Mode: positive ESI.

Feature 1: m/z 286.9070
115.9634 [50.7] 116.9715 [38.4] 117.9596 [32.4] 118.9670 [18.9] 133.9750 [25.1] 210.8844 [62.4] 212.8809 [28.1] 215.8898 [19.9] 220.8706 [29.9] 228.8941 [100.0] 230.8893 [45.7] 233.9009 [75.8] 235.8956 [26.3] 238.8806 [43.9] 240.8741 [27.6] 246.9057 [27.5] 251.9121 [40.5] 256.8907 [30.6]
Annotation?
Likely inorganic or metal-containing ion. Confidence 0.80. Retention time: 10.9 min.

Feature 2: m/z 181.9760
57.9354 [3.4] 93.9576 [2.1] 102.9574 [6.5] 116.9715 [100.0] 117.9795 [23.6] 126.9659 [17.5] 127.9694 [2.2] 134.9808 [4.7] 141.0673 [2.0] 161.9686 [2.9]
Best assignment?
Likely inorganic or metal-containing ion. Confidence 0.80. Retention time: 11.1 min.

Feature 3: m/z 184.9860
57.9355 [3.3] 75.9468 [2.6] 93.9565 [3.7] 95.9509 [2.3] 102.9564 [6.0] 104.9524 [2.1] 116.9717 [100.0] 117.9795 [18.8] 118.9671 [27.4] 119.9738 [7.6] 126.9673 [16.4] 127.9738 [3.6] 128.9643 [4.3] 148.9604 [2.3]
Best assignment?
Likely inorganic or metal-containing ion. Confidence 0.80. Retention time: 10.5 min.

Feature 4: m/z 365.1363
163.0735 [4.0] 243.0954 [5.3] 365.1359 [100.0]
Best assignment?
Tentative composition C20H22NaO5+. This scan alone may not settle the call. Retention time: 10.4 min.

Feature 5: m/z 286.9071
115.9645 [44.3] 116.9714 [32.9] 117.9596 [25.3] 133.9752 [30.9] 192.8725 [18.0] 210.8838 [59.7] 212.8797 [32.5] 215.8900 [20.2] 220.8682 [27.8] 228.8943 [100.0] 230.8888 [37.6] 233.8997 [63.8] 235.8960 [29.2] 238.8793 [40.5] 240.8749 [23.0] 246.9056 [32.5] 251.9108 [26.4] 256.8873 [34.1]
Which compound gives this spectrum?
Likely inorganic or metal-containing ion. Confidence 0.80. Retention time: 10.7 min.

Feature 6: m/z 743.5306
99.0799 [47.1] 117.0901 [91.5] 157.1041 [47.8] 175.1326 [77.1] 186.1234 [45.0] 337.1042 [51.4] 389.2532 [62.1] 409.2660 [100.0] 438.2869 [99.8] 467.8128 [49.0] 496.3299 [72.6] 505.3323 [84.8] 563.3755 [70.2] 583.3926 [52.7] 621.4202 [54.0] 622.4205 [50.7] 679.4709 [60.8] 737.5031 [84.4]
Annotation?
No formula scored well. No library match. Retention time: 10.2 min.

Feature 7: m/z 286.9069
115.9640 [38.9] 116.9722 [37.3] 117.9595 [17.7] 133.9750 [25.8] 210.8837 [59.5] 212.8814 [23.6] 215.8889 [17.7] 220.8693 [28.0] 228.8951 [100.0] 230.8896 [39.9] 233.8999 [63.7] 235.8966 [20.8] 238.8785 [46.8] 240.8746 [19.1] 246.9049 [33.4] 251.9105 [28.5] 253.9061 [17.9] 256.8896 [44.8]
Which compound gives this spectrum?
Likely inorganic or metal-containing ion. Confidence 0.80. Retention time: 10.9 min.

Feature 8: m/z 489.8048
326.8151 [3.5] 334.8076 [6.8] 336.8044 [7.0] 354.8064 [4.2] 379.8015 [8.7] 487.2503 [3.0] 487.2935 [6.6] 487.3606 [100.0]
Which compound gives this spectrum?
Likely inorganic or metal-containing ion. Confidence 0.80. Retention time: 10.4 min.

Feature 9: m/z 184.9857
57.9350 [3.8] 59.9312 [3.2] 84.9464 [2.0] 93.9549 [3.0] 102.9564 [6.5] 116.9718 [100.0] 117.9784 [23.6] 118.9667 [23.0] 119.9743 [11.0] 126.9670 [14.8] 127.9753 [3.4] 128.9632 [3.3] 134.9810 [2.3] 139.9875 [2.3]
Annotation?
Likely inorganic or metal-containing ion. Confidence 0.80. Retention time: 10.6 min.

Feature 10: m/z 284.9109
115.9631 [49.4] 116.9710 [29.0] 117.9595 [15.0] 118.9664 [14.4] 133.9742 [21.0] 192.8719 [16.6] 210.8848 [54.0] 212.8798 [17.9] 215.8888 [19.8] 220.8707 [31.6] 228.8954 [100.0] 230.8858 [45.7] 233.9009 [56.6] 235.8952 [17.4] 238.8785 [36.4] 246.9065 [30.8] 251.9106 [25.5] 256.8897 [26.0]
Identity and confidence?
Likely inorganic or metal-containing ion. Confidence 0.80. Retention time: 10.3 min.

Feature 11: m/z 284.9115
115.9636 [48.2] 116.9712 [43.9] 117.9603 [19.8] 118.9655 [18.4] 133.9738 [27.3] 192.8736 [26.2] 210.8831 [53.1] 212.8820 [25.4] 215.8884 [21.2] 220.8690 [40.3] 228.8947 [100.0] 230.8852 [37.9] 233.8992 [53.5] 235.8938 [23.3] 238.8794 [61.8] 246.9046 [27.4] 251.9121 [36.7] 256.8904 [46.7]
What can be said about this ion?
Likely inorganic or metal-containing ion. Confidence 0.80. Retention time: 10.4 min.

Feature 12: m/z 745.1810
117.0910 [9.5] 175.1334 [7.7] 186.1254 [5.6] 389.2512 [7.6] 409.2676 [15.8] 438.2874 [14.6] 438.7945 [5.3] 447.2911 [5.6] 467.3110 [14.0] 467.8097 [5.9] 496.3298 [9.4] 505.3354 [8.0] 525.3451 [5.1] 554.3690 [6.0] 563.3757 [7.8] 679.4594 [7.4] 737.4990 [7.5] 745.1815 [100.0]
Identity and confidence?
No formula scored well. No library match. Retention time: 10.3 min.

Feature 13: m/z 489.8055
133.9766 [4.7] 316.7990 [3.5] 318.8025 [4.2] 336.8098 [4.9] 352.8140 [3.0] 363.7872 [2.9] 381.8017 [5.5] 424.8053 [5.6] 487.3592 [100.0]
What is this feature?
Likely inorganic or metal-containing ion. Confidence 0.80. Retention time: 10.4 min.

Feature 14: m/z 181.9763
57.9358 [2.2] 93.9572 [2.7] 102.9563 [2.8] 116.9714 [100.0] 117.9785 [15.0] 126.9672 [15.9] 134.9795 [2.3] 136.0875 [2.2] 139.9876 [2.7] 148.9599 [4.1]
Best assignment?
Likely inorganic or metal-containing ion. Confidence 0.80. Retention time: 10.8 min.

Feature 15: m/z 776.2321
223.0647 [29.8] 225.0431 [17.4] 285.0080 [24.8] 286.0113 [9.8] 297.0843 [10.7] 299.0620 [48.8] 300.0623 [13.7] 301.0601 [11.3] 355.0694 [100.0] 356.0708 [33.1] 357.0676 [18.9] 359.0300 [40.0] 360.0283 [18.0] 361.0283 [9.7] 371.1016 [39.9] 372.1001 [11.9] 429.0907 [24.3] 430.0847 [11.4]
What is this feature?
Likely siloxane background ion. Confidence 0.95. Retention time: 10.0 min.

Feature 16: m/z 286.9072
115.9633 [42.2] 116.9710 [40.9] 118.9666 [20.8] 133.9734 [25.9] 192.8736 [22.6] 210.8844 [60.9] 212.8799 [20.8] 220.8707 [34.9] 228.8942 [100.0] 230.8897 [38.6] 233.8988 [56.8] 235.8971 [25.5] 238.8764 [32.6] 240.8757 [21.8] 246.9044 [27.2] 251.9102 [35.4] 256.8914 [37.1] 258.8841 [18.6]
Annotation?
Likely inorganic or metal-containing ion. Confidence 0.80. Retention time: 10.8 min.

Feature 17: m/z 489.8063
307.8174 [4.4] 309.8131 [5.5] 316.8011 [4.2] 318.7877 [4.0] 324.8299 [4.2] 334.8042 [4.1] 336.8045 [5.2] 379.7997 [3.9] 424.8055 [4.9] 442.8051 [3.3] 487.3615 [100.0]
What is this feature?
Likely inorganic or metal-containing ion. Confidence 0.80. Retention time: 10.5 min.

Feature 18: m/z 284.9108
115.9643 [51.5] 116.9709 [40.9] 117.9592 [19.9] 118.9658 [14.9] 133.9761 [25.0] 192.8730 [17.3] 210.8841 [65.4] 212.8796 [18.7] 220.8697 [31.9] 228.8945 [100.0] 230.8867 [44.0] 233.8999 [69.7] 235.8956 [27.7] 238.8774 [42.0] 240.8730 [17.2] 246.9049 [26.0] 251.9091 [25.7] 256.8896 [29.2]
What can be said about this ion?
Likely inorganic or metal-containing ion. Confidence 0.80. Retention time: 10.2 min.

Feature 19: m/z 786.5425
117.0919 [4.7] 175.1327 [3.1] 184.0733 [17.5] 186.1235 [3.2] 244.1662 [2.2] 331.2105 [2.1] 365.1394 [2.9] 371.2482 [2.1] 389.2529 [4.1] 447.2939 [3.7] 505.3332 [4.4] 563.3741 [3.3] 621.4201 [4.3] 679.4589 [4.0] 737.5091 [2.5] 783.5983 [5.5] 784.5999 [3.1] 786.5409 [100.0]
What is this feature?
Tentative composition C44H78NNaO7P+. Another ion of the same compound would help confirm this. Confidence 0.79. Retention time: 9.6 min.
Assigned peaks: 786.5409 C44H78NNaO7P+ precursor; 621.4201 C34H63NaO6P+ (loss of C10H15NO); 244.1662 C14H23NNaO+; 175.1327 C9H19O3+; 117.0919 C6H13O2+

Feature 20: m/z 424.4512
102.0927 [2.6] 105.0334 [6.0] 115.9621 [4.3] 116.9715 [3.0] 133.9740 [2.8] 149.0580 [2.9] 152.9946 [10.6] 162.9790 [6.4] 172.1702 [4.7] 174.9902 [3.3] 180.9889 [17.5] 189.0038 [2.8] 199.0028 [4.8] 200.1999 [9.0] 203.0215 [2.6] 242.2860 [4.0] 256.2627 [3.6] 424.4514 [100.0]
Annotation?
Ion formula C28H58NO+; adduct and structure open. This scan alone may not settle the call. Retention time: 10.9 min.

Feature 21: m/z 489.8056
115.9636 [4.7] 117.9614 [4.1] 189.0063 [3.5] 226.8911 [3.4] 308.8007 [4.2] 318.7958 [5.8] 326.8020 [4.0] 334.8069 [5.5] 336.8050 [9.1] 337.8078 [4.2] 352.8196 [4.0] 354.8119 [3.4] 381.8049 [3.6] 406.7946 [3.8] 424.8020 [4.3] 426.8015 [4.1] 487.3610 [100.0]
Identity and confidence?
Likely inorganic or metal-containing ion. Confidence 0.80. Retention time: 11.1 min.

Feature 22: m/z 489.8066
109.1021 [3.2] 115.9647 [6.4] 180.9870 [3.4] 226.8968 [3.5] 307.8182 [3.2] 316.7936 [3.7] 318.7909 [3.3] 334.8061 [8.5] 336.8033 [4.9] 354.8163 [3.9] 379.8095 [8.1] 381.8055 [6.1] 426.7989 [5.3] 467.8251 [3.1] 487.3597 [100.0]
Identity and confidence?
Likely inorganic or metal-containing ion. Confidence 0.80. Retention time: 11.1 min.

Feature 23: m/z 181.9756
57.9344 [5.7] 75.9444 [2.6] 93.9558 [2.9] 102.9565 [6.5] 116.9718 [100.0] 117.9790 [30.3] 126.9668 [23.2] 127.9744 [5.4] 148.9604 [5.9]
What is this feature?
Likely inorganic or metal-containing ion. Confidence 0.80. Retention time: 11.1 min.

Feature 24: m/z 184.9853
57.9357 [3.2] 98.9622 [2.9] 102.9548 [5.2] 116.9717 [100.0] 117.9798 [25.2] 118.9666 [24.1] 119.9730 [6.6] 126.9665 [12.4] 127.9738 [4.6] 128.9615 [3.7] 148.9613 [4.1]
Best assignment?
Likely inorganic or metal-containing ion. Confidence 0.80. Retention time: 10.7 min.

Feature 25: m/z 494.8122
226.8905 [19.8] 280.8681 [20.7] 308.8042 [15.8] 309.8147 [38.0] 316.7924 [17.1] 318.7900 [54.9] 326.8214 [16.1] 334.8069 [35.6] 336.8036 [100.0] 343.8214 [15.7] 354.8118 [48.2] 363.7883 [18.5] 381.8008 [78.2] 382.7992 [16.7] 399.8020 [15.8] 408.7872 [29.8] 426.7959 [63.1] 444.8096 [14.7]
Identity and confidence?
Likely inorganic or metal-containing ion. Confidence 0.80. Retention time: 10.8 min.

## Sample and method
Organism or sample type: Homo sapiens
MS platform: maXis
Study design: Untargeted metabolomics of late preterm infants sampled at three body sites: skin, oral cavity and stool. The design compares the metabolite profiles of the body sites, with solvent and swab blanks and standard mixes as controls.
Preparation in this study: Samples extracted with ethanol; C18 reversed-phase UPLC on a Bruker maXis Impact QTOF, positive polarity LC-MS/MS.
Method: C18 RP-UPLC maXis Impact positive mode
Material: oral cavity swab
Clinical group: healthy late preterm infant
Repository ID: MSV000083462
